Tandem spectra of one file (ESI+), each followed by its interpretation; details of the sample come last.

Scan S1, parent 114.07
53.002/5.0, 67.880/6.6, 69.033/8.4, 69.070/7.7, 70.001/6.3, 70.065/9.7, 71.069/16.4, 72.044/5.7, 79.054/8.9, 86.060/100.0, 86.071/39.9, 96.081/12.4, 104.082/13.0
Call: Not annotated. RT = 2.4 min

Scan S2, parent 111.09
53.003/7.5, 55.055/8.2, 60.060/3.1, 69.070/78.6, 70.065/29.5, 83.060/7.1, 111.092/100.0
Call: By mass alone: 83.060 C4H7N2+, 70.065 C4H8N+, 69.070 C5H9+. Possible markers: 70.065 (proline immonium). RT = 2.4 min

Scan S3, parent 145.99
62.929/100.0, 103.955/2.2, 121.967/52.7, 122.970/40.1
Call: Reads as inorganic or metal-containing ion. RT = 2.4 min

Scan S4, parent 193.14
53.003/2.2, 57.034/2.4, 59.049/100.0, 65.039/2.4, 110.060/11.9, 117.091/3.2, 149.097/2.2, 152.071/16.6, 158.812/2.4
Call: Not annotated. RT = 2.4 min

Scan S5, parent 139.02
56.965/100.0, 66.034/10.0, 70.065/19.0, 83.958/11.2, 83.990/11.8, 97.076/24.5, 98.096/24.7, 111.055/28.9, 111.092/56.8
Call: By mass alone: 66.034 C4H4N+. RT = 2.5 min

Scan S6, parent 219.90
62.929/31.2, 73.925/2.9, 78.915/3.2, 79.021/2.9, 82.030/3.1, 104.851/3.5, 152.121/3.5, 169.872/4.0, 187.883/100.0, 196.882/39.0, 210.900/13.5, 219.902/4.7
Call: Reads as inorganic or metal-containing ion. RT = 2.5 min

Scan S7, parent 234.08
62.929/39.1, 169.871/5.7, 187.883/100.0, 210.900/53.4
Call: Reads as inorganic or metal-containing ion. RT = 2.5 min

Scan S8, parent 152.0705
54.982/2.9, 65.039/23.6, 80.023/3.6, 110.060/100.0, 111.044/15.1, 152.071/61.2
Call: By mass alone: 111.044 C6H7O2+, 65.039 C5H5+. RT = 2.5 min

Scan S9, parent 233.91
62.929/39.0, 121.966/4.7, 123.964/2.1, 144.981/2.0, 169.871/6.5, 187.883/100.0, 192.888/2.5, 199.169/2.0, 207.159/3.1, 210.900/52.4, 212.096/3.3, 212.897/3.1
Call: Reads as inorganic or metal-containing ion. RT = 2.6 min

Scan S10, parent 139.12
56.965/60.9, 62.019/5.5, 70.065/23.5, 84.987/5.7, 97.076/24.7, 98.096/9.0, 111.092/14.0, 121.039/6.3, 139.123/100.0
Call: No annotation. RT = 2.6 min

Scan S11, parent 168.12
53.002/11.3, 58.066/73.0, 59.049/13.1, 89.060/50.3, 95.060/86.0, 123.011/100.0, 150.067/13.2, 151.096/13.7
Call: Unassigned. RT = 2.6 min

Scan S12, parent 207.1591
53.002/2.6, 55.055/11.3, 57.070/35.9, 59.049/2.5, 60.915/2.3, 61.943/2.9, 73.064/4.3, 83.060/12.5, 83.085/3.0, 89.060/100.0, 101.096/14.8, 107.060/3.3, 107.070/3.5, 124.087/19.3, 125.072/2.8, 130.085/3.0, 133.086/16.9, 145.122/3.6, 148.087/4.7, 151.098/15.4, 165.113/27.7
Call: By mass alone: 165.113 C8H13N4+, 151.098 C7H11N4+, 133.086 C6H13O3+, 124.087 C6H10N3+, 101.096 C6H13O+, 89.060 C4H9O2+, 83.060 C4H7N2+, 57.070 C4H9+. Possible markers: 133.086 (polyethylene glycol unit), 89.060 (polyethylene glycol unit). RT = 2.6 min

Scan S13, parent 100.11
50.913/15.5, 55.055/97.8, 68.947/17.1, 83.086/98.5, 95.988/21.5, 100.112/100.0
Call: No annotation. RT = 2.7 min

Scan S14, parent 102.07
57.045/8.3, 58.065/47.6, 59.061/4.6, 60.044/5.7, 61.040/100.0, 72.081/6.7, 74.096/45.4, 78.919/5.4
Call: No annotation. RT = 2.7 min

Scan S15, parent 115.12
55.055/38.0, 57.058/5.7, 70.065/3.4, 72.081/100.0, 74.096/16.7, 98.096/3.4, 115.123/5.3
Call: No confident match or formula. RT = 2.7 min

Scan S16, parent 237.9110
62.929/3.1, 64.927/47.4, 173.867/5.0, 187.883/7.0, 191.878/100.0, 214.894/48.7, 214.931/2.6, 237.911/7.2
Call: Reads as inorganic or metal-containing ion. RT = 2.7 min

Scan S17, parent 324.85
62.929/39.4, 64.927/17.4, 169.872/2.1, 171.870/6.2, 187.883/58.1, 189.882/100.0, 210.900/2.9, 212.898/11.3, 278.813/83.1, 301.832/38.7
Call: Reads as inorganic or metal-containing ion. RT = 2.8 min

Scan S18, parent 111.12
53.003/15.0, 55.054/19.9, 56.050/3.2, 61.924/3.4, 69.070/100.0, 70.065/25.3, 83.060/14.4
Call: Not annotated. RT = 2.8 min

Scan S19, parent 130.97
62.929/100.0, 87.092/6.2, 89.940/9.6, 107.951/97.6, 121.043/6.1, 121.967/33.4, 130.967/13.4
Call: Reads as inorganic or metal-containing ion. RT = 2.8 min

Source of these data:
Source: Homo sapiens
Mass spectrometer: Q Exactive
Method: pHILIC, Q Exactive, positive mode MS/MS
Smoking: ExSmoker
Clinical group: resistant hypertension patients
Extract: chloroform/methanol/water (1:3:1)
Material: urine
Data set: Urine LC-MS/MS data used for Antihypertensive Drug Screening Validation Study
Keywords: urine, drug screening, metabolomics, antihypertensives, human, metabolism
